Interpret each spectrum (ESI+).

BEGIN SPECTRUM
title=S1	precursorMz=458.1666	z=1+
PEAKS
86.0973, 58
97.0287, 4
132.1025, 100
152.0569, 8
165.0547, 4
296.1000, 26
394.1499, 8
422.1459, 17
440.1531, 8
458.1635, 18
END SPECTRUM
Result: Fragments with one fitting formula: 132.1025 C6H14NO2+, 86.0973 C5H12N+. Commonly read as 86.0973 (leucine or isoleucine immonium), though other structures fit. No confident formula. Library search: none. RT = 3.8 min

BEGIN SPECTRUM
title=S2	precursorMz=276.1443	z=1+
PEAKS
84.0452, 45 "C4H6NO+ loss of C8H16O5"
86.0972, 49 "C5H12N+ loss of C7H10O6"
126.0556, 93 "C6H8NO2+ loss of C6H14O4"
138.0556, 72 "C7H8NO2+ loss of C5H14O4"
212.1288, 26 "C11H18NO3+ loss of CH2O2 + H2O"
230.1396, 100 "C11H20NO4+ loss of CH2O2"
240.0874, 25
258.0978, 28
258.1340, 43 "C12H20NO5+ loss of H2O"
276.1448, 47 "precursor"
END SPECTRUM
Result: [M+H-H2O]+ of C12H23NO7; a weak lead is CC(C)CC(NC(C=O)C(O)C(O)C(O)CO)C(=O)O or something close to it. Class: Carboxylic acids and derivatives. Confidence 0.70. RT = 3.8 min.
Structure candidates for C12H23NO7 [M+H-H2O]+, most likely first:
  22% CC(C)CC(NC(C=O)C(O)C(O)C(O)CO)C(=O)O
  78% none of these

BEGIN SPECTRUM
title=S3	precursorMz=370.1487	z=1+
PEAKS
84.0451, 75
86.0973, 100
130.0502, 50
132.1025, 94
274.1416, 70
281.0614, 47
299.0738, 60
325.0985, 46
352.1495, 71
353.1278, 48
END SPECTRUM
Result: Fragments with one fitting formula: 132.1025 C6H14NO2+, 130.0502 C5H8NO3+, 86.0973 C5H12N+, 84.0451 C4H6NO+. Commonly read as 86.0973 (leucine or isoleucine immonium), 84.0451 (glutamate or glutamine fragment), though other structures fit. Ranked ion formulas (unconfirmed): C17H24NO8+ (score 0.14, explains 49%). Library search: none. RT = 3.9 min

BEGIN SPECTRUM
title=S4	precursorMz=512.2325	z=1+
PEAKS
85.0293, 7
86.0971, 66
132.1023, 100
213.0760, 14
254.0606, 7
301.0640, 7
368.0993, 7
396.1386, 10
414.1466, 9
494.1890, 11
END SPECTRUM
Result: Fragments with one fitting formula: 132.1023 C6H14NO2+, 86.0971 C5H12N+, 85.0293 C4H5O2+. Commonly read as 86.0971 (leucine or isoleucine immonium), though other structures fit. No confident formula. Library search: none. RT = 3.9 min

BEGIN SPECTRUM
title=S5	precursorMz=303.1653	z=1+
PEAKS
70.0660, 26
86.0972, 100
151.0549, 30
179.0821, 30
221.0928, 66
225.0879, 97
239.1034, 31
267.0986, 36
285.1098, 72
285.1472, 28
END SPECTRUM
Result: Fragments with one fitting formula: 86.0972 C5H12N+, 70.0660 C4H8N+. Commonly read as 86.0972 (leucine or isoleucine immonium), 70.0660 (proline immonium), though other structures fit. No confident formula. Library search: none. RT = 3.9 min

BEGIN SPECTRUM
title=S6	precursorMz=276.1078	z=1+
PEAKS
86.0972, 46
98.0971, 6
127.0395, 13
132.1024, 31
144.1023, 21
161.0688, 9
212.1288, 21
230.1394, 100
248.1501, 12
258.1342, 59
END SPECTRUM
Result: Fragments with one fitting formula: 144.1023 C7H14NO2+, 132.1024 C6H14NO2+, 127.0395 C6H7O3+, 98.0971 C6H12N+, 86.0972 C5H12N+. Commonly read as 86.0972 (leucine or isoleucine immonium), though other structures fit. No confident formula. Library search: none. RT = 3.9 min

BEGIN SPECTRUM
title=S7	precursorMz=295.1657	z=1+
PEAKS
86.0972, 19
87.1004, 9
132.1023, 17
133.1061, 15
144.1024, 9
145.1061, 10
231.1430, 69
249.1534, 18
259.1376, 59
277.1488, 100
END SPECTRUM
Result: Fragments with one fitting formula: 144.1024 C7H14NO2+, 132.1023 C6H14NO2+, 86.0972 C5H12N+. Commonly read as 86.0972 (leucine or isoleucine immonium), though other structures fit. No confident formula. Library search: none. RT = 3.9 min

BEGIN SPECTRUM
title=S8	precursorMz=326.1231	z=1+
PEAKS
127.0395, 20 "C6H7O3+ loss of C9H13NO4"
136.0762, 44 "C8H10NO+ loss of C7H10O6"
144.0660, 19 "C6H10NO3+ loss of C9H10O4"
148.0761, 37 "C9H10NO+ loss of C6H10O6"
165.0552, 66 "C9H9O3+ loss of C6H11NO4"
182.0818, 41 "C9H12NO3+ loss of C6H8O4"
194.0817, 27 "C10H12NO3+ loss of C5H8O4"
280.1189, 100 "C14H18NO5+ loss of CH2O2"
308.1140, 97 "C15H18NO6+ loss of H2O"
326.1243, 38 "precursor"
END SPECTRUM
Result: Likely N-Fructosyl tyrosine, O=C(O)C(Cc1ccc(O)cc1)NCC1(O)OC(CO)C(O)C1O or a close isomer (C15H21NO8, [M+H-H2O]+). Class: Carboxylic acids and derivatives. Confidence 0.72. RT = 3.9 min.
Structure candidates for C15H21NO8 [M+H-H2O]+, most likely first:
  25% N-Fructosyl tyrosine, O=C(O)C(Cc1ccc(O)cc1)NCC1(O)OC(CO)C(O)C1O
  12% N-(1-deoxy-fructopyranos-1-yl)-tyrosine betaine, O=C(O)C(Cc1ccc(O)cc1)NCC1(O)OCC(O)C(O)C1O
  8% O=C(O)C(Cc1ccc(O)cc1)NCC(=O)C(O)C(O)C(O)CO
  7% O=C(O)C(Cc1ccc(O)cc1)NC1(CO)OC(CO)C(O)C1O
  48% none of these

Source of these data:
Source given for the study: cereal vinegar sediment (food)
MS platform: Q Exactive HF-X
Sample: material: cereal vinegar sediment; method: positive mode, HSS T3, Q Exactive HF-X; extract: 80% methanol
Dataset: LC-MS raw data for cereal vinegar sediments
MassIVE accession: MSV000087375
